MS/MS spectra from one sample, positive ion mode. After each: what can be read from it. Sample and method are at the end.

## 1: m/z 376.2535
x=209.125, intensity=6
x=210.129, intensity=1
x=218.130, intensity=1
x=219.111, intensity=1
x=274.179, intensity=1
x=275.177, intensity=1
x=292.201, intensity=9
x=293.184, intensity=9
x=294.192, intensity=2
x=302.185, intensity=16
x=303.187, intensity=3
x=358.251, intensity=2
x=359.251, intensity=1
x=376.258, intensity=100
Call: Likely CC(C)(C)C(=O)Nc1cc(NC(=O)C(C)(C)C)cc(NC(=O)C(C)(C)C)c1 (C21H33N3O3, [M+H]+). Estimated probability 0.75. It comes off at 774 s.
Ranked candidates for C21H33N3O3 [M+H]+: CC(C)(C)C(=O)Nc1cc(NC(=O)C(C)(C)C)cc(NC(=O)C(C)(C)C)c1 (0.75); not listed (0.25)
Annotated peaks: 219.111: C12H15N2O2+ (loss of C9H19NO); 274.179: C17H24NO2+ (loss of C4H10N2O); 275.177: C16H23N2O2+ from *c1cc(NC(=O)C(C)(C)C)cc(NC(=O)C(C)(C)C)c1; 292.201: C16H26N3O2+ from *Nc1cc(NC(=O)C(C)(C)C)cc(NC(=O)C(C)(C)C)c1; 293.184: C16H25N2O3+ (loss of C5H9N); 302.185: C17H24N3O2+ (loss of C4H10O); 358.251: C21H32N3O2+ (loss of H2O); 376.258: C21H34N3O3+ (precursor)

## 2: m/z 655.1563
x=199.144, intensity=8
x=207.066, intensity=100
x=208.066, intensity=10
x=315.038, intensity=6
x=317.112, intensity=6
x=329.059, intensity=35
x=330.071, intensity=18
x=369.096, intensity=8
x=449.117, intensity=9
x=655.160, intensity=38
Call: C32H31O15+; most likely C32H30O15 as [M+H]+. No structure assigned. Class: Flavonoids. This scan alone may not settle the call. Estimated probability 0.90. It comes off at 493 s.
Ranked candidates for C32H30O15 [M+H]+: COc1cc(C=CC(=O)OC2C(c3c(O)cc4oc(-c5ccc(O)c(O)c5)cc(=O)c4c3O)OC(CO)C(O)C2O)cc(OC)c1O (in silico) (0.13); COc1cc(C=CC(=O)Oc2cc3oc(-c4ccc(O)c(O)c4)cc(=O)c3c(O)c2C2OC(CO)C(O)C(O)C2O)cc(OC)c1O (in silico) (0.04); not listed (0.83)
Annotated peaks: 207.066: C11H11O4+; 315.038: C12H11O10+; 369.096: C20H17O7+; 655.160: C32H31O15+ (precursor)

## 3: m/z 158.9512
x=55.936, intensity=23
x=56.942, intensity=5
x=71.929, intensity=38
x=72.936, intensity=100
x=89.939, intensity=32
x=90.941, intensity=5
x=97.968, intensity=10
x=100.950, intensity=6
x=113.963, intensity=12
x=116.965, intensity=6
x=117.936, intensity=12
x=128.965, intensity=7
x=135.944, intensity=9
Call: Likely inorganic or metal-containing ion. Estimated probability 0.80. It comes off at 1665 s.

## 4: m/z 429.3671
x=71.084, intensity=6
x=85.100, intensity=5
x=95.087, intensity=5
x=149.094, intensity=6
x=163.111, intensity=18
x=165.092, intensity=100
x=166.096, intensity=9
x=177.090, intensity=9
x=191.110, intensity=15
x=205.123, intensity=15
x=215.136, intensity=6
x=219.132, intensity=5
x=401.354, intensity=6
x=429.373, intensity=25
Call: Ion formula probably C29H49O2+. This scan alone may not settle the call. Estimated probability 0.85. It comes off at 1538 s.
Ranked candidates for C29H48O2 [M+H]+: Cc1c(C)c2c(c(C)c1O)CCC(C)(C=CCC(C)CCCC(C)CCCC(C)C)O2 (0.19); not listed (0.81)
Annotated peaks: 71.084: C5H11+; 85.100: C6H13+; 95.087: C7H11+; 149.094: C10H13O+; 163.111: C11H15O+; 165.092: C10H13O2+; 177.090: C11H13O2+; 205.123: C13H17O2+; 429.373: C29H49O2+ (precursor)

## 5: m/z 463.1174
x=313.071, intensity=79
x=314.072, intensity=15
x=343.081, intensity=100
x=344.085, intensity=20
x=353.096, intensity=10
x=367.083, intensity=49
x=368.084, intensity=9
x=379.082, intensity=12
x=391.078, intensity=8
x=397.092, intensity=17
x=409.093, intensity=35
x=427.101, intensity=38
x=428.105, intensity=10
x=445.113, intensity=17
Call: Ion formula probably C22H23O11+. This scan alone may not settle the call. Estimated probability 0.80. It comes off at 361 s.
Annotated peaks: 313.071: C17H13O6+ (loss of C5H10O5); 343.081: C18H15O7+ (loss of C4H8O4); 367.083: C20H15O7+ (loss of C2H8O4); 379.082: C21H15O7+ (loss of CH8O4); 391.078: C22H15O7+ (loss of H8O4); 397.092: C21H17O8+ (loss of CH6O3); 409.093: C22H17O8+ (loss of 3 H2O); 427.101: C22H19O9+ (loss of 2 H2O); 445.113: C22H21O10+ (loss of H2O)

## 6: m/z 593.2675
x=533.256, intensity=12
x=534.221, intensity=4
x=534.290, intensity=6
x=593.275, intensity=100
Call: Ion formula probably C32H42NaO9+. This scan alone may not settle the call. Estimated probability 0.79. It comes off at 1297 s.

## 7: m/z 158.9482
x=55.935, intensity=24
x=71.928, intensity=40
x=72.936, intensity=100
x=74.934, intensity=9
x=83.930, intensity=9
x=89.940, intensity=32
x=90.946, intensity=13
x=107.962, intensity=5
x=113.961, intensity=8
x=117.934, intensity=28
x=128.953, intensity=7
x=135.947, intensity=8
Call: Likely inorganic or metal-containing ion. Estimated probability 0.80. It comes off at 1663 s.

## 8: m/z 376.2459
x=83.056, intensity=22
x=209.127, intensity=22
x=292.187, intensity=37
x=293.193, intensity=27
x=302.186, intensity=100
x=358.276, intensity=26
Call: Ion formula probably C22H34NO4+. This scan alone may not settle the call. Estimated probability 0.71. It comes off at 1442 s.
Ranked candidates for C22H33NO4 [M+H]+: Neotuberostemonine, CCC1C2CCCCN3C(C4CC(C)C(=O)O4)CC(C4C(C)C(=O)OC14)C23 (0.13); not listed (0.87)
Annotated peaks: 293.193: C21H25O+ (loss of CH9NO3)

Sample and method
Organism: Eremophila pterocarpa
MS platform: micrOTOF-Q II
Study design: Leaf extracts of 291 species and subspecies of the plant tribe Myoporeae, mainly Eremophila, were profiled by untargeted LC-MS/MS to build a molecular network of chemical diversity. Samples are grouped by phylogenetic clade, leaf traits, pollination, distribution and traditional use. Pooled QC samples are included.
Phylogenetic clade: h10
Material: leaf extract
Setting: eremean
Title: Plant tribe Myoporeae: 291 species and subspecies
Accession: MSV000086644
